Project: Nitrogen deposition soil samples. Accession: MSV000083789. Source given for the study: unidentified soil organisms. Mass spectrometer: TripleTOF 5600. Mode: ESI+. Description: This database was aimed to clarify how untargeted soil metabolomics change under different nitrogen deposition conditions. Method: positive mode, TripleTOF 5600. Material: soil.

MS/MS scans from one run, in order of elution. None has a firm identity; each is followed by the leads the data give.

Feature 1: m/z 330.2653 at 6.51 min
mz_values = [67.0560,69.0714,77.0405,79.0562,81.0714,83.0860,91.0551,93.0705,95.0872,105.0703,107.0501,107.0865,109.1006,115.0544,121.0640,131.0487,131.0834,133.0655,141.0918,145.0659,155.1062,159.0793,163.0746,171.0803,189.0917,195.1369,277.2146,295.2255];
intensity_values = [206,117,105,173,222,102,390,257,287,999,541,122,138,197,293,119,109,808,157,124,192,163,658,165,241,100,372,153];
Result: Ion formula probably C18H36NO4+. Confidence 0.77.

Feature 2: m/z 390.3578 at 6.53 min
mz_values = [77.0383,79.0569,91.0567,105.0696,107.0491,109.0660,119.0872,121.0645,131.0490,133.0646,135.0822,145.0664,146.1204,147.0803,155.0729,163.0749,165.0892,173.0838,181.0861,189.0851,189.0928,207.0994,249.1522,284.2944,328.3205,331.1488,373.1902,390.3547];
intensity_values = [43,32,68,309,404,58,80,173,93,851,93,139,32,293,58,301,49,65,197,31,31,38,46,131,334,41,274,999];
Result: Fragments: 328.3205 C20H42NO2+, 107.0491 C7H7O+, 105.0696 C8H9+. Ion formula probably C22H48NO4+.

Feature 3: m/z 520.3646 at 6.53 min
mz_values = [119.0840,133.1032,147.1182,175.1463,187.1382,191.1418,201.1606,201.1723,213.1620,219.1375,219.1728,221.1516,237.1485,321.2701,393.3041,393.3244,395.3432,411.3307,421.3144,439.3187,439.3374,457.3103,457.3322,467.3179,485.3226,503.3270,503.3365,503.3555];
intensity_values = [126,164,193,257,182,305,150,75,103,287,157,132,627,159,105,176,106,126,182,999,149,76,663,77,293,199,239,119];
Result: Losses from the precursor: NH3 to 503.3365. Fragment formulas: 457.3322 C29H45O4+, 439.3187 C29H43O3+, 237.1485 C14H21O3+. Ion formula probably C30H50NO6+. Confidence 0.59.
Possible structures for C30H46O6 [M+NH4]+ (probability): ilexgeninA, CC1CCC2(C(=O)O)CCC3(C)C(=CCC4C5(C)CCC(O)C(C)(C(=O)O)C5CCC43C)C2C1(C)O, p=14% | something else, p=86%

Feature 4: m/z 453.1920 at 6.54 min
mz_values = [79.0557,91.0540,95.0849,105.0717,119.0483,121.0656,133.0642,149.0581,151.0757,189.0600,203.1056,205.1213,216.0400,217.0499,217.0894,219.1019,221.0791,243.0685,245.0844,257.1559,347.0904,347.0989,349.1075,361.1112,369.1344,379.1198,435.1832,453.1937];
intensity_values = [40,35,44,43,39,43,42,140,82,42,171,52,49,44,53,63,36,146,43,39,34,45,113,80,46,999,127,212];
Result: Losses from the precursor: H2O to 435.1832. C26H29O7+; most likely C26H28O7 as [M+H]+. No structure assigned. Confidence 0.72.

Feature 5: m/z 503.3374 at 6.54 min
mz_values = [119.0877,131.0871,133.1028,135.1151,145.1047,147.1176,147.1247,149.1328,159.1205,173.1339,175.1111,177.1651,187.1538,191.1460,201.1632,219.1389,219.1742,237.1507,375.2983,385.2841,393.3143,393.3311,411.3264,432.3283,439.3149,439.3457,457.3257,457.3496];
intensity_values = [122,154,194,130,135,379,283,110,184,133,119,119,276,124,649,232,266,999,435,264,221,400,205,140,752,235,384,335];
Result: Fragments: 393.3143 C28H41O+, 237.1507 C14H21O3+, 219.1742 C15H23O+, 219.1389 C14H19O2+, 201.1632 C15H21+, 147.1176 C11H15+. Ion formula probably C30H47O6+.

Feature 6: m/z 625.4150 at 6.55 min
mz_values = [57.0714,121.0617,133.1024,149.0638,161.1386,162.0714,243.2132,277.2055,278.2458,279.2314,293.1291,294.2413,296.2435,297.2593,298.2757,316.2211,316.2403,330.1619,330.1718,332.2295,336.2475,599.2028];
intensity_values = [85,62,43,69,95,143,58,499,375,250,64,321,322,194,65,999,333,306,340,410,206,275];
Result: Fragments with one fitting formula: 161.1386 C6H17N4O+, 57.0714 C4H9+.

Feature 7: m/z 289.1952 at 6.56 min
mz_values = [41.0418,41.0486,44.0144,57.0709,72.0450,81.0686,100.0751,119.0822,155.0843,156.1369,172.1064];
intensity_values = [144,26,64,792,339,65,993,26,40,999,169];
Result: Fragments with one fitting formula: 72.0450 C3H6NO+, 57.0709 C4H9+. Formula candidates: C14H29N2O2S+ (78% of fragment height).

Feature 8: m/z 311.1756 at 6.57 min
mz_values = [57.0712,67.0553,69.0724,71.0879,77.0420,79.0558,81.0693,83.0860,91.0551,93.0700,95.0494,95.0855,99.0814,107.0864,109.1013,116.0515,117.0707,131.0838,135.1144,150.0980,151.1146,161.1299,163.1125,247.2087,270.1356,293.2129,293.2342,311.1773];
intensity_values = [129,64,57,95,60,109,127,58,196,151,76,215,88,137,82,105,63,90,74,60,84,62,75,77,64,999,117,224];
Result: Fragments with one fitting formula: 117.0707 C9H9+, 107.0864 C8H11+, 93.0700 C7H9+, 91.0551 C7H7+, 83.0860 C6H11+, 79.0558 C6H7+, 67.0553 C5H7+, 57.0712 C4H9+.

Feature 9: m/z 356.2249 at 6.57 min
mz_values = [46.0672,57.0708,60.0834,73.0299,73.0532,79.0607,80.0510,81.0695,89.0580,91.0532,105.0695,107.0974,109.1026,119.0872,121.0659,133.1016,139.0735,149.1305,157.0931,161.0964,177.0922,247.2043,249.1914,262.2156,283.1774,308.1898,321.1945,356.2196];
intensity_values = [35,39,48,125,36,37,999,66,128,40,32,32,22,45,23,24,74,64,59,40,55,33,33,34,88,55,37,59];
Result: Fragments with one fitting formula: 80.0510 C5H6N+, 73.0299 C3H5O2+.

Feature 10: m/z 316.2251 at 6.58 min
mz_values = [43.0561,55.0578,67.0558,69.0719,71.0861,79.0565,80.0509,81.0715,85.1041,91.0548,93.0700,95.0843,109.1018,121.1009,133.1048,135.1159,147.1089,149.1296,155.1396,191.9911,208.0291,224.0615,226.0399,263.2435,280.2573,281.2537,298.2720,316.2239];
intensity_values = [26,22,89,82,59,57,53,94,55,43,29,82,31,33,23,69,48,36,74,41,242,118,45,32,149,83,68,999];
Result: Ion formula C18H31NNaO2+; adduct and structure open. Another ion of the same compound would help confirm this.

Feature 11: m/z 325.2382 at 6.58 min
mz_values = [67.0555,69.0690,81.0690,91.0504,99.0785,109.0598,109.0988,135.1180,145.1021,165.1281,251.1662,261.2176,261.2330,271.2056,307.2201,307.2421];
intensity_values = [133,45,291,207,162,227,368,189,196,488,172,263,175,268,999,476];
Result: Losses from the precursor: 3 H2O to 271.2056. Fragments with one fitting formula: 135.1180 C10H15+, 67.0555 C5H7+.

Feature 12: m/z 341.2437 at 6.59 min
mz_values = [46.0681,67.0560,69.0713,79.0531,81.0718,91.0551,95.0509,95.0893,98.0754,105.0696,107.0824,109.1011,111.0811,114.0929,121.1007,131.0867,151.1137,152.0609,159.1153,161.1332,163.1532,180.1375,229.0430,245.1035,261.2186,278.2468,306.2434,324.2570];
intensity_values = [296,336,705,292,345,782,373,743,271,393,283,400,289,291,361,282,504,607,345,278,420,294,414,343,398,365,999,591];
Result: Fragments with one fitting formula: 161.1332 C12H17+, 114.0929 C6H12NO+, 91.0551 C7H7+, 69.0713 C5H9+.

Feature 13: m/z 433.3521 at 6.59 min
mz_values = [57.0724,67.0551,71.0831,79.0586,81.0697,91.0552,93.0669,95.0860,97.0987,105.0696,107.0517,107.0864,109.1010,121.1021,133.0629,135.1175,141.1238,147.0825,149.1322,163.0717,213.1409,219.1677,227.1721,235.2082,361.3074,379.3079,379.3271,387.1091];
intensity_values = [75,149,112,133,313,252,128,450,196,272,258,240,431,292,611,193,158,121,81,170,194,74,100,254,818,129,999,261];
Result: Ion formula probably C24H49O6+. A better scan would help confirm this. Confidence 0.75.
Possible structures for C24H48O6 [M+H]+ (probability): Tetrasclerol F, CCCCCCCCCC(O)C(O)CCC(O)C(O)CCCCCCCCC(=O)O, p=14% | [1,2,2,3,3-pentakis(hydroxymethyl)cyclooctadecyl]methanol, OCC1(CO)CCCCCCCCCCCCCCCC(CO)(CO)C1(CO)CO, p=3% | something else, p=83%

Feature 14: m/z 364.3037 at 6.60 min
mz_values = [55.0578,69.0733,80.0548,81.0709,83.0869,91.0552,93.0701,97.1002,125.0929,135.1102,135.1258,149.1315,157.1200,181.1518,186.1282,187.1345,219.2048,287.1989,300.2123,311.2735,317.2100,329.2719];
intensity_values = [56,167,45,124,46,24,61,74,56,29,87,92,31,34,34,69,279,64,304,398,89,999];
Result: Ion formula probably C19H42NO5+. A better scan would help confirm this.

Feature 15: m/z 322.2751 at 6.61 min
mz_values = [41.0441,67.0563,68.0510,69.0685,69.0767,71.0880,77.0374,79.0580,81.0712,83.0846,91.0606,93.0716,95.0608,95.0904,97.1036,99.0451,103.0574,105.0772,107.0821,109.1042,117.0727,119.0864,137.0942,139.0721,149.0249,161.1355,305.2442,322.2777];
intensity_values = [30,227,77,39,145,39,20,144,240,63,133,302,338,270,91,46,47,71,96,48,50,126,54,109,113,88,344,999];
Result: Peaks explained: 119.0864 C9H11+, 99.0451 C5H7O2+, 93.0716 C7H9+, 83.0846 C6H11+, 81.0712 C6H9+, 68.0510 C4H6N+. C20H36NO2+; most likely C20H35NO2 as [M+H]+. No structure assigned.

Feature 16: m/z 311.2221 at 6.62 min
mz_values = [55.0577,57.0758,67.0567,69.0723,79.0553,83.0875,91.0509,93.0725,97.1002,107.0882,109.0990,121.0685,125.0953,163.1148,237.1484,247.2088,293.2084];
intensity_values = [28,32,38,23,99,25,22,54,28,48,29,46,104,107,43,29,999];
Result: Tentatively the lipid FA 18:3;O2 (C18H30O4, [M+H]+).

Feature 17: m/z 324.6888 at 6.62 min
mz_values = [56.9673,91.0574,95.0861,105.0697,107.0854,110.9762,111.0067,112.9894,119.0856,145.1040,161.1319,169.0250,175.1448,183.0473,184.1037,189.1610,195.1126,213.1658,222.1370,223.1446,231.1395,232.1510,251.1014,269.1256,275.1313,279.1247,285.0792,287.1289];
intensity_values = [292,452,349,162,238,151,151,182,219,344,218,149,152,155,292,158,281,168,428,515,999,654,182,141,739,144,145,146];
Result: Fragments with one fitting formula: 95.0861 C7H11+.

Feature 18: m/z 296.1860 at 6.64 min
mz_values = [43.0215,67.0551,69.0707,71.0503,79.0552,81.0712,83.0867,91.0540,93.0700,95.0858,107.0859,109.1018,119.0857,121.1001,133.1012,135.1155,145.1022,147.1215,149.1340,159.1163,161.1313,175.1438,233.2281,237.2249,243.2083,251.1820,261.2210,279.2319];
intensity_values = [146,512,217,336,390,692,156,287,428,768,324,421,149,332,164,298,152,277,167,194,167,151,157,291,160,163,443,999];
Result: Ion formula probably C16H26NO4+. Confidence 0.61.

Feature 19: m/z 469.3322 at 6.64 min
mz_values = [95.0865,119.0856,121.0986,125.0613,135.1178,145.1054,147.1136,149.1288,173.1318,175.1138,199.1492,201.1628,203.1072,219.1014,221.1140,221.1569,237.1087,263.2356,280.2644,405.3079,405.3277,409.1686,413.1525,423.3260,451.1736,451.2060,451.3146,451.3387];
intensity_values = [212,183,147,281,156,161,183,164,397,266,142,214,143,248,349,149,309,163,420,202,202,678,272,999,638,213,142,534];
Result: Losses from the precursor: CH2O2 to 423.3260. Assigned ions: 423.3260 C29H43O2+, 219.1014 C13H15O3+, 201.1628 C15H21+, 173.1318 C13H17+, 125.0613 C7H9O2+, 95.0865 C7H11+. Ion formula probably C30H45O4+. Some main peaks are unassigned, so the spectrum may be mixed.
